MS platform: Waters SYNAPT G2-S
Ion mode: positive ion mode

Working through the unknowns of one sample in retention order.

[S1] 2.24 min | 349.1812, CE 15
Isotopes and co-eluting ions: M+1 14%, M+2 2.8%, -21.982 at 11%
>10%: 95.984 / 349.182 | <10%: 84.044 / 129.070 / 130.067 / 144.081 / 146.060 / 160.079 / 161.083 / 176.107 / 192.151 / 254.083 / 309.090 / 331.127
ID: Tentative composition C14H30NaO8+. Another ion of the same compound would help confirm this.

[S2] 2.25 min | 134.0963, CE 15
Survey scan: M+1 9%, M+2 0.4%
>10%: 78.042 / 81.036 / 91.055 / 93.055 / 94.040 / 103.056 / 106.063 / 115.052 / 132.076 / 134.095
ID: Ion formula C9H12N+; adduct and structure open. May be an in-source fragment.

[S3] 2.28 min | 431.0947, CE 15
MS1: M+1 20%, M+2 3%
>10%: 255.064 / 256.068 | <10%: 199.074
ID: Likely formula C21H18O10 ([M+H]+, ion C21H19O10+).
Chance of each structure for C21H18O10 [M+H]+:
49% daidzein-7-o-glucuronide, O=C(O)C1OC(Oc2ccc3c(=O)c(-c4ccc(O)cc4)coc3c2)C(O)C(O)C1O
6% Daidzein 4'-O-glucuronide, O=C(O)C1OC(Oc2ccc(-c3coc4cc(O)ccc4c3=O)cc2)C(O)C(O)C1O
45% not listed
Peaks:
255.064: C15H11O4+ loss of C6H8O6
199.074: C13H11O2+

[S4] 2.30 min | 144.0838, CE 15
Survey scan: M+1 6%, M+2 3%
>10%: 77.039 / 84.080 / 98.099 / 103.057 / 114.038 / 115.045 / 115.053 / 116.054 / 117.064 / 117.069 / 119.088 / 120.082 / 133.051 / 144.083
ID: Tentative composition C7H14NS+.
Chance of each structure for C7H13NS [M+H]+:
20% 2-sec-Butyl-4,5-dihydrothiazole, CCC(C)C1=NCCS1
80% not listed
Peaks:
144.083: C7H14NS+ (precursor)
116.054: C5H10NS+ loss of C2H4
114.038: C5H8NS+ loss of C2H6
103.057: C5H11S+ loss of C2H3N
84.080: C5H10N+ loss of C2H4S
77.039: C6H5+ loss of CH9NS

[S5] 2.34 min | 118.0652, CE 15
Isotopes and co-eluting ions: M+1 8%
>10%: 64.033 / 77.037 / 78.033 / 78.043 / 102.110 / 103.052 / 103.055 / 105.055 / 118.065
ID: Tentative composition C8H8N+. A better scan would help confirm this.

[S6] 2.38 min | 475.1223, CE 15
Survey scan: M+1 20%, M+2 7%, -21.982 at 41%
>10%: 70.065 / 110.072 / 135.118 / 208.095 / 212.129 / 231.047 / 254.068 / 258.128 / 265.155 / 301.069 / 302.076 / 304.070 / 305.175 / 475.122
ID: Fragments with one fitting formula: 70.065 C4H8N+. Possible markers: 70.065 (proline immonium).

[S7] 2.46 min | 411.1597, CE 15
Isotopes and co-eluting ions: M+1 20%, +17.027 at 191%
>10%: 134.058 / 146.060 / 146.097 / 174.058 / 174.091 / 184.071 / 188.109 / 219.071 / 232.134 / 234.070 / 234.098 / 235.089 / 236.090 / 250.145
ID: Fragments with one fitting formula: 146.097 C10H12N+.

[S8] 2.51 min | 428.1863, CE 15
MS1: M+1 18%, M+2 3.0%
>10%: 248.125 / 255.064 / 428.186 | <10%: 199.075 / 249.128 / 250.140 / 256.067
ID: Ion formula C18H31NNaO9+; adduct and structure open. A better scan would help confirm this. Some main peaks are unassigned, so the spectrum may be mixed.

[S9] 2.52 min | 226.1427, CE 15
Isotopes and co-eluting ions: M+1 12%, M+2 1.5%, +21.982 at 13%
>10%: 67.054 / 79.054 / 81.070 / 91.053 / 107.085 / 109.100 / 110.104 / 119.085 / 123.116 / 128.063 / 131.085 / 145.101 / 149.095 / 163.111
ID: Tentative composition C12H20NO3+.
Peaks:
163.111: C11H15O+ loss of CH5NO2
149.095: C10H13O+ loss of C2H7NO2
145.101: C11H13+ loss of CH7NO3
131.085: C10H11+ loss of C2H9NO3
128.063: C10H8+•
123.116: C9H15+ loss of C3H5NO3
119.085: C9H11+ loss of C3H9NO3
109.100: C8H13+ loss of C4H7NO3
107.085: C8H11+ loss of C4H9NO3
91.053: C7H7+ loss of C5H13NO3
81.070: C6H9+ loss of C6H11NO3
79.054: C6H7+ loss of C6H13NO3
67.054: C5H7+ loss of C7H13NO3

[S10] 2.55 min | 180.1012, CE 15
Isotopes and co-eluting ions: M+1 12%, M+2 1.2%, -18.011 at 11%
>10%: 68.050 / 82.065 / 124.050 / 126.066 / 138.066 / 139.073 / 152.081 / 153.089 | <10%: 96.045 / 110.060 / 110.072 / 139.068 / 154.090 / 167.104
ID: Tentative composition C10H14NO2+. The call may need more than this one scan. Some main peaks are unassigned, so the spectrum may be mixed.

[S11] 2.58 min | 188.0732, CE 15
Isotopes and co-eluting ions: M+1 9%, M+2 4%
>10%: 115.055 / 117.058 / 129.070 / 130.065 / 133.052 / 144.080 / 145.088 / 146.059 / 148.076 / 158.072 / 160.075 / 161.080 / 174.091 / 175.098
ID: Ion formula C8H14NO2S+; adduct and structure open. A better scan would help confirm this. Some main peaks are unassigned, so the spectrum may be mixed.

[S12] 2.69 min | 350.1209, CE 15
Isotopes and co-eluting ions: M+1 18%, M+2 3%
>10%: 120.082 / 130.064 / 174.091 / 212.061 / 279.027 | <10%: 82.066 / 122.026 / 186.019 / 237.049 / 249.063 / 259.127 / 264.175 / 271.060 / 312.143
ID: Tentative composition C17H20NO7+.
Peaks:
271.060: C15H11O5+ loss of C2H9NO2
174.091: C11H12NO+ loss of C6H8O6
130.064: C9H8N+
120.082: C8H10N+
82.066: C5H8N+

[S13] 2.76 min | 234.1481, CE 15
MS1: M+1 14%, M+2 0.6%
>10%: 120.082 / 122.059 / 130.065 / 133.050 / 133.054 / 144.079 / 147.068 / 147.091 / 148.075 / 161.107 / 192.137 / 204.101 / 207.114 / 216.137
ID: Tentative composition C14H20NO2+.
Peaks:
216.137: C14H18NO+ loss of H2O
204.101: C12H14NO2+ loss of C2H6
192.137: C12H18NO+ loss of C2H2O
148.075: C9H10NO+ loss of C5H10O
147.068: C9H9NO+•
130.065: C9H8N+ loss of C5H12O2
122.059: C7H8NO+ loss of C7H12O
120.082: C8H10N+ loss of C6H10O2

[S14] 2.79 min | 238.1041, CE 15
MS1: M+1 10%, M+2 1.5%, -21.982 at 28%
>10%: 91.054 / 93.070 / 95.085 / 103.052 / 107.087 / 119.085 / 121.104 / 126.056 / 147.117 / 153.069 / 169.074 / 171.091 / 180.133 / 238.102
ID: Fragments with one fitting formula: 126.056 C6H8NO2+, 93.070 C7H9+.

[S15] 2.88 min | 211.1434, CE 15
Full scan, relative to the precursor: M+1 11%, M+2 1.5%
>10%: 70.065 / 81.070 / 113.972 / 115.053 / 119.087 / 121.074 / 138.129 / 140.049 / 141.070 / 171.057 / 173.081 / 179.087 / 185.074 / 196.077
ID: Tentative composition C11H19N2O2+. The call may need more than this one scan. Some main peaks are unassigned, so the spectrum may be mixed.

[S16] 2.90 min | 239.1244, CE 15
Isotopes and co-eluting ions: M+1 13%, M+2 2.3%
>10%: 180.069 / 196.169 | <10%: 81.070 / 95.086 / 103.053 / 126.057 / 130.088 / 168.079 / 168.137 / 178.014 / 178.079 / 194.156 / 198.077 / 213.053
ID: Tentative composition C11H20NaO4+. The call may need more than this one scan. Some main peaks are unassigned, so the spectrum may be mixed.

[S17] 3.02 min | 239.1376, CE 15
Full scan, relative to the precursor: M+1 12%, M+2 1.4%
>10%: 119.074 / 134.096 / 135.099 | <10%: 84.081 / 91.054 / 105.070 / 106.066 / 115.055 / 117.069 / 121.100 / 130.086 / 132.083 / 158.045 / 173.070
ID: Likely formula C12H18N2O3 ([M+H]+, ion C12H19N2O3+). A better scan would help confirm this.
Chance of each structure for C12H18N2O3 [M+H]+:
19% CC(=O)NC(CCCCn1cccc1)C(=O)O (in silico)
81% not listed
Peaks:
173.070: C10H9N2O+ loss of C2H10O2
134.096: C9H12N+ loss of C3H7NO3
130.086: C6H12NO2+ loss of C6H7NO
121.100: C9H13+ loss of C3H6N2O3
119.074: C8H9N+•
117.069: C9H9+ loss of C3H10N2O3
115.055: C9H7+ loss of C3H12N2O3
106.066: C7H8N+ loss of C5H11NO3
105.070: C8H9+ loss of C4H10N2O3
91.054: C7H7+ loss of C5H12N2O3
84.081: C5H10N+ loss of C7H9NO3

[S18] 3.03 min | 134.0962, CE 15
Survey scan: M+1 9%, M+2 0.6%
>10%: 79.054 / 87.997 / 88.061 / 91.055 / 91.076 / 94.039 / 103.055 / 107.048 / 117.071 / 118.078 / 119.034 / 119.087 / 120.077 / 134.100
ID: Tentative composition C9H12N+.

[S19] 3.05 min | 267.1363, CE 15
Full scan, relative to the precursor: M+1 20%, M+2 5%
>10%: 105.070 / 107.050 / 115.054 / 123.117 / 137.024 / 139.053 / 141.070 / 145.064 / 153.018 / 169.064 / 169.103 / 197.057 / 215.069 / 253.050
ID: Tentative composition C18H19O2+. Some main peaks are unassigned, so the spectrum may be mixed.

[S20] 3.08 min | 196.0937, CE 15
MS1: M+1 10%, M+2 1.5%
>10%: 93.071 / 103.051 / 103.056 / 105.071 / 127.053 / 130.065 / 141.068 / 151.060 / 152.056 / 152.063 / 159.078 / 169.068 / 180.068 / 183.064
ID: No annotation.

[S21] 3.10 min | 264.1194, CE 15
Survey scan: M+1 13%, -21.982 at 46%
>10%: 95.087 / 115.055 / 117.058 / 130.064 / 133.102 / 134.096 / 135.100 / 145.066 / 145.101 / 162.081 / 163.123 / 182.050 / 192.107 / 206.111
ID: Fragments with one fitting formula: 133.102 C10H13+.

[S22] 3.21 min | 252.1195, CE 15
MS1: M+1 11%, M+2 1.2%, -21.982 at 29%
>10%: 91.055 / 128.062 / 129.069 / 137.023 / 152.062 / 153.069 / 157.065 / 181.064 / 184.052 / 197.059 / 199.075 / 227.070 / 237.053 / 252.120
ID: Unassigned.

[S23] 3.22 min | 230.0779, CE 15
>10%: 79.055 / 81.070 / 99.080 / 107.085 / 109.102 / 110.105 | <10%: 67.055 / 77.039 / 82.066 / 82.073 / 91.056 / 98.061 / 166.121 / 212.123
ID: Fragments with one fitting formula: 82.066 C5H8N+, 81.070 C6H9+, 79.055 C6H7+, 77.039 C6H5+, 67.055 C5H7+. The spectrum may be mixed.

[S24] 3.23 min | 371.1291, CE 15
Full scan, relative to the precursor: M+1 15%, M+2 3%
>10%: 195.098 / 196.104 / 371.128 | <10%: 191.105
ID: Tentative composition C15H24NaO9+.
Peaks:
371.128: C15H24NaO9+ (precursor)
195.098: C9H16NaO3+ loss of C6H8O6
191.105: C12H15O2+ loss of C3H9NaO7

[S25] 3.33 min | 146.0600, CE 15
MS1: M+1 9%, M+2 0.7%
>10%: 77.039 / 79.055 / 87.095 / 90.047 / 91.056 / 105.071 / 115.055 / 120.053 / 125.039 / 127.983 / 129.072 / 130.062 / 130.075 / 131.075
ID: Tentative composition C9H8NO+. Some main peaks are unassigned, so the spectrum may be mixed.

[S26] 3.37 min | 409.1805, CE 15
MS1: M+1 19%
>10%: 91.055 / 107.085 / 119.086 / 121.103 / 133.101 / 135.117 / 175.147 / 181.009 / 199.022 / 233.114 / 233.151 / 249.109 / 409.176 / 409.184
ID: Precursor loses C6H8O6 to 233.151. Fragments with one fitting formula: 135.117 C10H15+, 133.101 C10H13+, 119.086 C9H11+, 107.085 C8H11+, 91.055 C7H7+. Possible markers: 91.055 (benzyl or tropylium).

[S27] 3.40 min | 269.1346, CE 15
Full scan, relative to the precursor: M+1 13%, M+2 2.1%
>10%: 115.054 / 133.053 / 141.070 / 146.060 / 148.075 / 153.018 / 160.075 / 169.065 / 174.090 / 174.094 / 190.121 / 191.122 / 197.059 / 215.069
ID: Fragments with one fitting formula: 141.070 C11H9+, 115.054 C9H7+.

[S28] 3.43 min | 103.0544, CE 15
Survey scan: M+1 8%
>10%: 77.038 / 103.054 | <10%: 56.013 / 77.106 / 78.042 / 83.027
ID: Tentative composition C8H7+.
Peaks:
103.054: C8H7+ (precursor)
77.038: C6H5+ loss of C2H2

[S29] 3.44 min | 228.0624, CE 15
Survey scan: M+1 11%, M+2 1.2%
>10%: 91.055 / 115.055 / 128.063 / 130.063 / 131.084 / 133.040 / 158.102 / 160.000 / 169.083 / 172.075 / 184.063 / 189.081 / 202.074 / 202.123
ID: Precursor loses C5H8 to 160.000. Fragments with one fitting formula: 115.055 C9H7+, 91.055 C7H7+. Possible markers: 91.055 (benzyl or tropylium).
